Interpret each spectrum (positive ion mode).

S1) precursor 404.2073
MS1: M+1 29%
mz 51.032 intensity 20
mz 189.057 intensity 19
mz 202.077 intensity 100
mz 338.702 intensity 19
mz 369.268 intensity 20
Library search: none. Formula candidates: C22H30NO6+ (52% of fragment height). tR 1684 s. Collision energy 23.

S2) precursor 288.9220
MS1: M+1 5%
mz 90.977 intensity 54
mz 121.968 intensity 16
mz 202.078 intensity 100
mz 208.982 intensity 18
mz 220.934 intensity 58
Reads as inorganic or metal-containing ion. tR 1689 s. Collision energy 23.

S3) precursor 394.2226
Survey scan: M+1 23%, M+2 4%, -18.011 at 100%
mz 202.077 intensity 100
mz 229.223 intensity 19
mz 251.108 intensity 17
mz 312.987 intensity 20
Tentative composition C21H32NO6+. tR 1676 s. Collision energy 23.

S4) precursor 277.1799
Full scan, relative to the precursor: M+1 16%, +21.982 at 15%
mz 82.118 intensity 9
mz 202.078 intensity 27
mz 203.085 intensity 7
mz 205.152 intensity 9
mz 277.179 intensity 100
Tentative composition C17H25O3+. This scan alone may not settle the call. tR 1685 s. Collision energy 23.

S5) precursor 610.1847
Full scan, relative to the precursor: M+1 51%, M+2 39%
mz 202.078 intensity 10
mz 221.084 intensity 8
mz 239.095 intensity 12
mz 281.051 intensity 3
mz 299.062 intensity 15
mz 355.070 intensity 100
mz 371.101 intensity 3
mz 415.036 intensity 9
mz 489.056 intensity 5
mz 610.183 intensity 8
Reads as siloxane background ion. tR 1690 s. Collision energy 23.

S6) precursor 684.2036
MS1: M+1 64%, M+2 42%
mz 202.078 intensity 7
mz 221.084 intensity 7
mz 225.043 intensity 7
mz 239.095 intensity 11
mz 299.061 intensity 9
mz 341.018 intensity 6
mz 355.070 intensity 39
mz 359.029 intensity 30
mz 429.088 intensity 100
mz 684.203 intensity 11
Reads as siloxane background ion. tR 1686 s. Collision energy 23.

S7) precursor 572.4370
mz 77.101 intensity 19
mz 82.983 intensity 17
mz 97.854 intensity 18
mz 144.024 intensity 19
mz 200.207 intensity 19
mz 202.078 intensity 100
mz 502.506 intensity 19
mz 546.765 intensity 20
Tentative composition C28H62NO10+. This scan alone may not settle the call. Much of the strong signal is not assigned to this ion. tR 1677 s. Collision energy 23.

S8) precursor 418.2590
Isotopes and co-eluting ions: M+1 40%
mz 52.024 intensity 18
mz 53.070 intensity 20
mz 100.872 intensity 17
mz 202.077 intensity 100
Tentative composition C24H36NO5+. tR 1676 s. Collision energy 23.

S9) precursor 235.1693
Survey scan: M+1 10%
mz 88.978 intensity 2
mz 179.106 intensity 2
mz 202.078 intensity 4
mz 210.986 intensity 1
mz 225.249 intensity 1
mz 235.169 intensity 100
Tentative composition C15H23O2+. tR 1693 s. Collision energy 23.

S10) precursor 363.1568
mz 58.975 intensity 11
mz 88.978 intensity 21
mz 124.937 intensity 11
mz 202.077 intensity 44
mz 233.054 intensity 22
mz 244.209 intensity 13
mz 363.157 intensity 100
Tentative composition C21H24NaO4+. Another ion of the same compound would help confirm this. tR 1681 s. Collision energy 23.

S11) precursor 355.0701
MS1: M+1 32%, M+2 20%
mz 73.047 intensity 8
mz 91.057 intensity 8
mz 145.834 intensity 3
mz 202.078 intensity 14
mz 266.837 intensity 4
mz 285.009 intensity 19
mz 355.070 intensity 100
Reads as siloxane background ion. tR 1698 s. Collision energy 23.

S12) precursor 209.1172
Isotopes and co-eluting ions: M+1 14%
mz 135.080 intensity 75 [C9H11O+ (C3H6O2 lost)]
mz 140.979 intensity 3
mz 149.023 intensity 3
mz 202.078 intensity 12
mz 209.117 intensity 100 [C12H17O3+ precursor]
Ion C12H17O3+, likely [M+H]+ of C12H16O3; structure open. tR 1678 s. Collision energy 23.

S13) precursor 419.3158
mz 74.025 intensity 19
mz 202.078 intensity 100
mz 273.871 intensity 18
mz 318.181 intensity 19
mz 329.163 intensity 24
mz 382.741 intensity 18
Tentative composition C26H43O4+. The spectrum may be mixed. tR 1690 s. Collision energy 23.

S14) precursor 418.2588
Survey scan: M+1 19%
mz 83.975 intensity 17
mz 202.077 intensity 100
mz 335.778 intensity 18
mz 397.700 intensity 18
Tentative composition C24H36NO5+. tR 1698 s. Collision energy 23.

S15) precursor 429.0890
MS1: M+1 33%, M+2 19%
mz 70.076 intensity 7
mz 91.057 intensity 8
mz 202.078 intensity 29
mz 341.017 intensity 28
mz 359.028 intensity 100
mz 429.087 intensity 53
Reads as siloxane background ion. tR 1684 s. Collision energy 23.

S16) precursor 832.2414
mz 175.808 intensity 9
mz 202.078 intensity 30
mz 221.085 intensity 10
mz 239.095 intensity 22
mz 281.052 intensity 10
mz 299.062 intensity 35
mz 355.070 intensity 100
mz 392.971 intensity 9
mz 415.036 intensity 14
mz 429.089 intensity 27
Reads as siloxane background ion. tR 1699 s. Collision energy 23.

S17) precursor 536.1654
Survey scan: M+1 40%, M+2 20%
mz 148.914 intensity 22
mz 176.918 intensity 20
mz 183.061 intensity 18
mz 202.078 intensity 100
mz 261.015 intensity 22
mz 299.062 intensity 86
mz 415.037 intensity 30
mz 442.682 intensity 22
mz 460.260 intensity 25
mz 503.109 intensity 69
Reads as siloxane background ion. tR 1693 s. Collision energy 23.

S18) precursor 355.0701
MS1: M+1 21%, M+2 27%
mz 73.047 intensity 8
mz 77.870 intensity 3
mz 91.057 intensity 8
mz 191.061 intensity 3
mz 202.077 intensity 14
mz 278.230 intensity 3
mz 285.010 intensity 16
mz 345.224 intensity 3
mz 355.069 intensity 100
Reads as siloxane background ion. tR 1676 s. Collision energy 23.

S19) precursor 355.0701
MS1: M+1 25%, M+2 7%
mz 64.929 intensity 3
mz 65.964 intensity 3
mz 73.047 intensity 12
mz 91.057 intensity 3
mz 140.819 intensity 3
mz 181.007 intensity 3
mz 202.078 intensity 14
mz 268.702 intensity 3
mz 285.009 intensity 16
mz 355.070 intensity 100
Reads as siloxane background ion. tR 1687 s. Collision energy 23.

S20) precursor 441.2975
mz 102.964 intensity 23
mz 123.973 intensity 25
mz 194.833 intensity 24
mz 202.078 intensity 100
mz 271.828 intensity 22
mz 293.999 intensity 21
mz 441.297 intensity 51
Tentative composition C26H42NaO4+. Another ion of the same compound would help confirm this. The spectrum may be mixed. tR 1699 s. Collision energy 23.

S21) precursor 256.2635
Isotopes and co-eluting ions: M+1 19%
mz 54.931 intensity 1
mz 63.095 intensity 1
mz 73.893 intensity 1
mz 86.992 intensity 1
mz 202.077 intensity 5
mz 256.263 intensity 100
Tentative composition C16H34NO+. tR 1698 s. Collision energy 23.

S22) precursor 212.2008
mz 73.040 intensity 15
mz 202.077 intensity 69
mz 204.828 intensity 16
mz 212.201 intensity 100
Tentative composition C13H26NO+. tR 1694 s. Collision energy 23.

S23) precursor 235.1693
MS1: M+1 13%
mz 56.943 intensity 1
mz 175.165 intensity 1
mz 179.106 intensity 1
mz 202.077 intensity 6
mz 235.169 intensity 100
Tentative composition C15H23O2+. tR 1682 s. Collision energy 23.

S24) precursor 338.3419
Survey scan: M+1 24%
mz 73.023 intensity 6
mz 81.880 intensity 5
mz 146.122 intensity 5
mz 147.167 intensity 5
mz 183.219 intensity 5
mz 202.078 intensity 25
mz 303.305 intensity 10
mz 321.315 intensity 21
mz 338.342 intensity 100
Tentative composition C22H44NO+. This scan alone may not settle the call. tR 1683 s. Collision energy 23.

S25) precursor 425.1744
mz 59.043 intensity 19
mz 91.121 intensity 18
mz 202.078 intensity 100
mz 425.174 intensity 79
Tentative composition C28H25O4+. The spectrum may be mixed. tR 1698 s. Collision energy 23.
Structure candidates for C28H24O4 [M+H]+, most likely first: COC(OC)(C(=O)c1ccccc1)C1C=CC(c2ccccc2)=C(c2ccccc2)C1=O (0.10); none of these (0.90)

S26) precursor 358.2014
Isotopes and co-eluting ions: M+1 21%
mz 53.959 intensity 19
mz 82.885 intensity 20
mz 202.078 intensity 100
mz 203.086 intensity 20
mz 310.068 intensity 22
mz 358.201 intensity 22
Tentative composition C21H28NO4+. This scan alone may not settle the call. Much of the strong signal is not assigned to this ion. tR 1682 s. Collision energy 23.

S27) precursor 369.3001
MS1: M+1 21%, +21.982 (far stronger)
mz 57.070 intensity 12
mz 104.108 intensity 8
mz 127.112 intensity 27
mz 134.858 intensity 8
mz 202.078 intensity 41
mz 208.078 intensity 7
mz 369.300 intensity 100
Tentative composition C22H41O4+. tR 1679 s. Collision energy 23.

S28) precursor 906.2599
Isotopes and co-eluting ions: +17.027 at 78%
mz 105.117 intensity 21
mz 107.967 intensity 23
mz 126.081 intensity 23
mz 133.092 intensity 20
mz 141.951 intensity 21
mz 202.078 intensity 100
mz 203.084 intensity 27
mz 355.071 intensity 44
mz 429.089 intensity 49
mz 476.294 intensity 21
Reads as siloxane background ion. This scan alone may not settle the call. tR 1691 s. Collision energy 23.

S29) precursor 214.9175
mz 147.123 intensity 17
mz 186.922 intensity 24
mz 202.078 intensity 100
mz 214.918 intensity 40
Reads as inorganic or metal-containing ion. This scan alone may not settle the call. tR 1682 s. Collision energy 23.

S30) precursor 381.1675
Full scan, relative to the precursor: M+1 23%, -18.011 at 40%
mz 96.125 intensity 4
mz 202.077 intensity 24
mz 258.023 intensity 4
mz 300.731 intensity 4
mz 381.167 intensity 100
Tentative composition C21H26NaO5+. Another ion of the same compound would help confirm this. tR 1686 s. Collision energy 23.

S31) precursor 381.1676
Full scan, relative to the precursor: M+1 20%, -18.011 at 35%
mz 81.031 intensity 3 [C3H6NaO+]
mz 84.060 intensity 3
mz 110.133 intensity 3
mz 135.092 intensity 3
mz 139.060 intensity 3 [C4H11O5+]
mz 150.039 intensity 3
mz 202.078 intensity 14
mz 203.085 intensity 3 [C16H11+]
mz 315.824 intensity 3
mz 381.167 intensity 100 [C21H26NaO5+ precursor]
Tentative composition C21H26NaO5+. Another ion of the same compound would help confirm this. tR 1676 s. Collision energy 23.

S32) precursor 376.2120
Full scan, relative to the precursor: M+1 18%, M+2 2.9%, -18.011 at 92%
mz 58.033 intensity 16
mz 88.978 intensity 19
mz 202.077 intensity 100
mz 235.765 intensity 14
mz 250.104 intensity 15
Tentative composition C21H30NO5+. tR 1683 s. Collision energy 23.

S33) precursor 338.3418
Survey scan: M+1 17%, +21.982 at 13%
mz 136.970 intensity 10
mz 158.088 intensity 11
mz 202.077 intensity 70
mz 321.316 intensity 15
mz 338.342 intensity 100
Tentative composition C22H44NO+. tR 1693 s. Collision energy 23.

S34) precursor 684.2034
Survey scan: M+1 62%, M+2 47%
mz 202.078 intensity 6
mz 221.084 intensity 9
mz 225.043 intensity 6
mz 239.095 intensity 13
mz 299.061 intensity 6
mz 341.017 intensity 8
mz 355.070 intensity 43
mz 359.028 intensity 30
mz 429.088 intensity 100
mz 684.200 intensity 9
Reads as siloxane background ion. tR 1697 s. Collision energy 23.

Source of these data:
Sample origin: Homo sapiens
Instrument: Thermo Orbitrap Exploris 240
Treatment: HCMV infection (TB40/E-GFP)
Time: 24 hours post infection
Material: cultured fibroblast cells
Strain: HFF-hTERT fibroblasts
Project: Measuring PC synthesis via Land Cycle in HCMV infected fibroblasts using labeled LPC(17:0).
